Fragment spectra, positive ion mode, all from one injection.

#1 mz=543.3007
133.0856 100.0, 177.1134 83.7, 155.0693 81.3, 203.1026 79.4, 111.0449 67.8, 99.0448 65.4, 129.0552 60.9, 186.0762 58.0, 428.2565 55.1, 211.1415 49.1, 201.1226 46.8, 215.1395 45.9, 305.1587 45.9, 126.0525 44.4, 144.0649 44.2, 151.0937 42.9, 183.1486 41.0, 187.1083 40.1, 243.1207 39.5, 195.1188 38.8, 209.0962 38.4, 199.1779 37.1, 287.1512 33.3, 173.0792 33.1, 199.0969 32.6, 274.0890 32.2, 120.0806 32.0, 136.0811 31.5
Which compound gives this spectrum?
Small ions: 144.0649 C6H10NO3+, 129.0552 C6H9O3+, 120.0806 C8H10N+. tR 224 s.

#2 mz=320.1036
302.0935 100.0 C15H13FN3O3+ (H2O lost), 217.0404 94.9 C11H6FN2O2+ (C4H9NO2 lost), 320.1042 64.0 C15H15FN3O4+ precursor, 257.0710 46.7 C14H10FN2O2+ (CH5NO2 lost), 218.0446 17.3, 303.0928 16.7, 275.0823 12.8 C14H12FN2O3+ (CH3NO lost), 229.0766 11.4 C13H10FN2O+ (C2H5NO3 lost), 120.0794 10.7, 258.0731 8.6, 201.0826 8.0 C12H10FN2+ (C3H5NO4 lost), 189.0817 6.0 C11H10FN2+ (C4H5NO4 lost), 138.0583 5.8, 232.0694 5.8, 189.0456 5.6 C10H6FN2O+ (C5H9NO3 lost), 146.0574 5.4, 110.0725 5.1, 261.0517 5.1, 190.0865 5.0, 303.1668 4.7, 162.0691 4.6, 173.0593 4.3 C11H9O2+ (C4H6FN3O2 lost), 258.1148 4.3, 215.0564 4.2, 216.0707 4.0, 188.1147 3.9, 228.0415 3.9, 276.0846 3.9
Best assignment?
[M+H]+ of C15H14FN3O4; best candidate, uncertain: NC(=O)CNc1cc2c(cc1F)c(=O)c(C(=O)O)cn2C1CC1. Likely class: Quinolines and derivatives. Confidence 0.53. tR 229 s.
Chance of each structure for C15H14FN3O4 [M+H]+: NC(=O)CNc1cc2c(cc1F)c(=O)c(C(=O)O)cn2C1CC1, p=0.53; other, p=0.47

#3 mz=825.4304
371.1910 100.0, 274.1385 18.1, 372.1952 17.0, 204.0841 12.2, 126.0539 11.8 C6H8NO2+, 177.0871 11.8, 353.1829 11.5, 195.1132 11.0, 286.1755 10.9, 383.2357 9.0, 144.0614 8.7, 493.7448 8.1, 294.1778 7.8, 186.0753 7.7, 393.2361 7.7, 266.1829 7.6, 120.0813 7.5 C8H10N+, 596.2594 7.3, 127.0371 6.8 C4H8NaO3+, 450.1822 6.6, 199.1063 6.5, 274.0898 6.4, 825.4205 6.3, 256.1256 6.2, 468.2103 6.1, 187.1100 5.9, 213.1270 5.8 C15H17O+, 542.2769 5.7
Which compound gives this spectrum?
C35H62N8NaO13+; most likely C35H62N8O13 as [M+Na]+. No structure assigned. This ion alone may not settle the call. Confidence 0.81. tR 231 s.

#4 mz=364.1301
346.1193 100.0 C17H17FN3O4+ (H2O lost), 217.0399 68.3, 364.1297 63.4 C17H19FN3O5+ precursor, 257.0712 55.5 C14H10FN2O2+ (C3H9NO3 lost), 347.1215 18.0, 275.0819 9.8, 218.0434 9.4, 258.0740 8.0, 189.0815 5.7 C11H10FN2+ (C6H9NO5 lost), 229.0759 5.4, 362.1138 4.5, 344.1047 4.3, 235.0516 4.3 C11H8FN2O3+ (C6H11NO2 lost), 215.0598 3.5, 202.0887 3.5, 259.0504 3.1, 214.0522 3.1
Best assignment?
C17H19FN3O5+; most likely C17H18FN3O5 as [M+H]+. No structure assigned. Confidence 0.90. tR 232 s.

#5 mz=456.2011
280.1685 100.0 C19H22NO+ (C6H8O6 lost), 281.1711 28.6, 456.2003 24.4 C25H30NO7+ precursor, 251.1313 22.3 C17H17NO+•, 201.1241 11.2, 229.1528 8.0, 116.0704 7.3 C5H10NO2+, 252.1381 6.8 C17H18NO+, 120.0801 6.6 C8H10N+, 229.1162 6.4, 169.1293 6.3, 340.1997 5.8, 167.1293 5.5, 282.1747 5.4, 164.1050 4.7, 312.2093 4.4, 147.0440 4.3 C9H7O2+, 163.0368 4.3, 193.0954 4.3, 166.0953 4.2, 245.1308 4.2 C19H17+, 313.1107 4.2, 207.1178 4.0, 200.1412 3.9, 204.1013 3.8, 339.2383 3.5, 129.1035 3.5, 334.1701 3.4
What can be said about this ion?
Tentative composition C25H30NO7+. Confidence 0.62. tR 235 s.

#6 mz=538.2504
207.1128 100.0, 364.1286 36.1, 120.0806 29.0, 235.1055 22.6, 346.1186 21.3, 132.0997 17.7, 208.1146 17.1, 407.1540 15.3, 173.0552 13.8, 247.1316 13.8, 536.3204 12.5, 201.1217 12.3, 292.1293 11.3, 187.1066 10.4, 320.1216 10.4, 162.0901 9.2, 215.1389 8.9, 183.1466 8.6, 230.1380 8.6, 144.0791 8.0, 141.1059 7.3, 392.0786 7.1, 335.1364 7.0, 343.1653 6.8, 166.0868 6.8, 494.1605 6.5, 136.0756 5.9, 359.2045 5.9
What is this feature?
Small ions: 173.0552 C6H9N2O4+, 166.0868 C9H12NO2+, 136.0756 C8H10NO+, 120.0806 C8H10N+. tR 239 s.

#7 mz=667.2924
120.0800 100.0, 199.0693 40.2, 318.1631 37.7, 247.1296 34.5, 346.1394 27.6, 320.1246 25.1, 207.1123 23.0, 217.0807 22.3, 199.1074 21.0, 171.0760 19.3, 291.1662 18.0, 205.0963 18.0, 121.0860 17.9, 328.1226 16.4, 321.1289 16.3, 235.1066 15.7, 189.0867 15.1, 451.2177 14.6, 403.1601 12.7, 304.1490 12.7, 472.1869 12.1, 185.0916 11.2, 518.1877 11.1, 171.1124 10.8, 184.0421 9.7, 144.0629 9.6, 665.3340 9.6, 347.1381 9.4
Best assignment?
Small ions: 171.0760 C7H11N2O3+, 120.0800 C8H10N+. tR 246 s.

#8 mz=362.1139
344.1023 100.0 C17H15FN3O4+ (H2O lost), 362.1137 72.0 C17H17FN3O5+ precursor, 217.0405 38.1 C11H6FN2O2+ (C6H11NO3 lost), 346.1168 25.7, 345.1071 19.4, 231.0553 14.7, 218.0415 13.0, 257.0735 11.7, 258.0658 7.9, 232.0596 7.6 C12H10NO4+ (C5H7FN2O lost), 319.1041 7.4, 302.0547 7.4, 347.1213 7.2, 303.0588 6.3, 328.1077 5.7, 287.0648 5.6 C14H11N2O5+ (C3H6FN lost), 216.0297 5.4, 229.0745 5.4 C16H9N2+ (CH8FNO5 lost), 248.0822 5.4, 317.2037 5.4, 288.1143 5.3 C15H15FN3O2+ (C2H2O3 lost), 299.0962 5.1, 165.0184 5.1, 230.0484 5.1, 153.0644 4.6, 241.0436 4.6, 253.1673 4.6, 360.1861 4.5
Best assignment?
C17H17FN3O5+; most likely C17H16FN3O5 as [M+H]+. No structure assigned. Confidence 0.73. tR 246 s.

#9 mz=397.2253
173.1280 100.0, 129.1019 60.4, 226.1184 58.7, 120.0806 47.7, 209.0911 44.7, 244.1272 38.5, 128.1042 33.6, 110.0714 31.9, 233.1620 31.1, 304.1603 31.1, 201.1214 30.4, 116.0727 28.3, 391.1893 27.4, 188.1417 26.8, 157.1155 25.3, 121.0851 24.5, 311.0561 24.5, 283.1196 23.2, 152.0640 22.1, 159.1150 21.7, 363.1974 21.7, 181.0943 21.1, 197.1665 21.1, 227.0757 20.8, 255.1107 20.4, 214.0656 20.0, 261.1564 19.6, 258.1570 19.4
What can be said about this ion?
Small ions: 121.0851 C5H13O3+, 120.0806 C8H10N+. tR 246 s.

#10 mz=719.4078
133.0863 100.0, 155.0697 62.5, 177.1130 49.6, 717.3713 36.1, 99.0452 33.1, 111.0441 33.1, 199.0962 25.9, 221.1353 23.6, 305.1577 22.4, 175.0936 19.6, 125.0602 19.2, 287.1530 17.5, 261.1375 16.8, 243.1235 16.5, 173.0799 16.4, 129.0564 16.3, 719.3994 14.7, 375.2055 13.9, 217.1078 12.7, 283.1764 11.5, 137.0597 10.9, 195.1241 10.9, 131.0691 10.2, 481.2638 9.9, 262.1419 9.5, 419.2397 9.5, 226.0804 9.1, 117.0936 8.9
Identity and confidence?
Small ions: 133.0863 C6H13O3+, 125.0602 C7H9O2+, 111.0441 C6H7O2+. tR 256 s.

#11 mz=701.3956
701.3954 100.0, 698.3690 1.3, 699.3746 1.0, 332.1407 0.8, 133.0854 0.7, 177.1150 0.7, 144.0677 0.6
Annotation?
Tentative composition C30H62NaO16+. This ion alone may not settle the call. tR 259 s.

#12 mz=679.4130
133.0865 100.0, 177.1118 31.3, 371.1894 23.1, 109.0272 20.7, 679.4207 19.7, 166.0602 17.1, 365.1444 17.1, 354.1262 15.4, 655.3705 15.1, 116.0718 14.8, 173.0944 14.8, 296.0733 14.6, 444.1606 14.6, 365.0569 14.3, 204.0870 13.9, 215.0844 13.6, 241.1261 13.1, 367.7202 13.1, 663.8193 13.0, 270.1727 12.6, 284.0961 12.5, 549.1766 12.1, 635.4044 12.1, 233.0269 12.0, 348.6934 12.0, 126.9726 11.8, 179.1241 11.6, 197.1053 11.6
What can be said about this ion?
Tentative composition C30H63O16+. A better scan would help confirm this. tR 259 s.

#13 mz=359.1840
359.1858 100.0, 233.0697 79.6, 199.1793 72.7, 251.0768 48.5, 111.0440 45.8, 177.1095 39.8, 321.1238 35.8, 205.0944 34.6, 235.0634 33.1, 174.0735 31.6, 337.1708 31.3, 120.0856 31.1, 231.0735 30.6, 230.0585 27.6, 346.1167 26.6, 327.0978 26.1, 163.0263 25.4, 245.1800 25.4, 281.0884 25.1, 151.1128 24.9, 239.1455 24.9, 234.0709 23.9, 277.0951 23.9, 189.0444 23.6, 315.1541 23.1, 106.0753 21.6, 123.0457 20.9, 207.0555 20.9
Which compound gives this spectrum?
Small ions: 111.0440 C6H7O2+. tR 260 s.

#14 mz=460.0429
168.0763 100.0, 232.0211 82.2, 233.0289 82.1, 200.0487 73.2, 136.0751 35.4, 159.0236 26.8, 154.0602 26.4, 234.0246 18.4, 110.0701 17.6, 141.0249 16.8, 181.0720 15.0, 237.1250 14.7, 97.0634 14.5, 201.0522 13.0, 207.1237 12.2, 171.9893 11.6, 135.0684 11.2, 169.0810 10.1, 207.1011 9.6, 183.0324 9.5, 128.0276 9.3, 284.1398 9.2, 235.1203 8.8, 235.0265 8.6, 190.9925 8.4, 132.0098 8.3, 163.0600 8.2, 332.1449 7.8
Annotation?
Small ions: 168.0763 C7H10N3O2+, 154.0602 C6H8N3O2+. tR 260 s.

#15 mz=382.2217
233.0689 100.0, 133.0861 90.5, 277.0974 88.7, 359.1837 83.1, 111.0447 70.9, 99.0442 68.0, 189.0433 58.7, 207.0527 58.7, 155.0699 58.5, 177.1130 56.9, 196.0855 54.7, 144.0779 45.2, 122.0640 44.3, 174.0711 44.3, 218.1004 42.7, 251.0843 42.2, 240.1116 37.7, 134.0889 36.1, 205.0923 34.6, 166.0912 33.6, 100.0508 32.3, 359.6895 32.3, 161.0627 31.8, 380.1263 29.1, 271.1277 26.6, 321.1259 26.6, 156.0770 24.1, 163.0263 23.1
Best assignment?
Small ions: 133.0861 C6H13O3+, 111.0447 C6H7O2+, 99.0442 C5H7O2+. tR 263 s.

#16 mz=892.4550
531.2527 100.0, 284.1378 45.2 C16H18N3O2+, 256.1435 35.7 C15H18N3O+, 532.2577 34.0, 892.4564 28.7 C44H62N9O11+ precursor, 385.1859 27.4, 694.3179 26.9, 199.1427 14.9, 248.1219 12.2, 845.3976 12.1 C43H55N7O11+•, 746.3787 12.0, 136.0765 10.3, 513.2455 9.8, 332.1362 9.6, 362.2064 9.3, 171.1518 8.5, 447.2103 7.8, 386.1906 7.4, 261.1206 7.4 C10H13N8O+, 695.3159 7.3, 204.0882 6.8 C9H10N5O+, 747.3832 6.4, 233.1266 6.2, 389.1900 6.0, 548.2553 6.0, 388.1847 5.7, 383.2007 5.6, 419.1982 5.5
Best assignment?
Likely CC(C)C(N)C(=O)NC(C(=O)NC(Cc1ccc(O)cc1)C(=O)N1CCCC1C(=O)NC(Cc1c[nH]c2ccccc12)C(=O)NC(C(=O)NC(CCC(N)=O)C(=O)O)C(C)O)C(C)C or a close isomer (C44H61N9O11, [M+H]+). Likely class: Polypeptides. Confidence 0.74. tR 268 s.
Chance of each structure for C44H61N9O11 [M+H]+: CC(C)C(N)C(=O)NC(C(=O)NC(Cc1ccc(O)cc1)C(=O)N1CCCC1C(=O)NC(Cc1c[nH]c2ccccc12)C(=O)NC(C(=O)NC(CCC(N)=O)C(=O)O)C(C)O)C(C)C, p=0.74; other, p=0.26

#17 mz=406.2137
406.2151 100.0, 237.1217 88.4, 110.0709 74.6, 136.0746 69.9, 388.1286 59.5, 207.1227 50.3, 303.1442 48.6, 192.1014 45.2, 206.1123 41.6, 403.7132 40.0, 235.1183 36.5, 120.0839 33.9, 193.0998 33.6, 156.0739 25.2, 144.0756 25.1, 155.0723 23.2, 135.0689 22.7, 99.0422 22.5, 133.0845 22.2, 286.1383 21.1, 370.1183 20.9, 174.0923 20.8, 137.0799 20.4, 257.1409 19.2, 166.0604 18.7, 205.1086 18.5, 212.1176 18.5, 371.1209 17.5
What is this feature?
Small ions: 144.0756 C5H10N3O2+, 110.0709 C5H8N3+. tR 272 s.

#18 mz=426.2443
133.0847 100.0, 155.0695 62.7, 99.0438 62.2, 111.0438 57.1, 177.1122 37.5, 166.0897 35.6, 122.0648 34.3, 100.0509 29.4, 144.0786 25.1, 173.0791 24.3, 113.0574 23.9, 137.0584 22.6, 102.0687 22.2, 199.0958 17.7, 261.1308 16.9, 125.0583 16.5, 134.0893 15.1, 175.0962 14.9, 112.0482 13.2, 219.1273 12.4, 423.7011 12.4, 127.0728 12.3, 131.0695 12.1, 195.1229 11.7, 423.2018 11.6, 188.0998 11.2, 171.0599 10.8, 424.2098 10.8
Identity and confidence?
Unknown. tR 273 s.

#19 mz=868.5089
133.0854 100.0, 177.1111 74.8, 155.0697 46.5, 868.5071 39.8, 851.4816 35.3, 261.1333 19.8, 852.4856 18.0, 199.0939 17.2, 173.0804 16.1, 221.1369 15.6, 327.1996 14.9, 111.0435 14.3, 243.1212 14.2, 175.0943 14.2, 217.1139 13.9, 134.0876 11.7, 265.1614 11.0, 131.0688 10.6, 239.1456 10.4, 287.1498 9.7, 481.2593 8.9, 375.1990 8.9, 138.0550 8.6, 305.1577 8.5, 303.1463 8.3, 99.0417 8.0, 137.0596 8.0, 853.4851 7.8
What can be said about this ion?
Precursor loses NH3 to 851.4816. Small ions: 138.0550 C7H8NO2+. tR 274 s.

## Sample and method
Organisms in the study include: Homo sapiens, Rattus norvegicus
Instrument: maXis
Preparation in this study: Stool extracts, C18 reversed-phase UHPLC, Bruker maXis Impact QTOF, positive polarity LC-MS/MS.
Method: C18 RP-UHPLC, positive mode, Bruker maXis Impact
Material: stool
Study: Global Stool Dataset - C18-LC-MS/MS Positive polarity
Tags: Stool
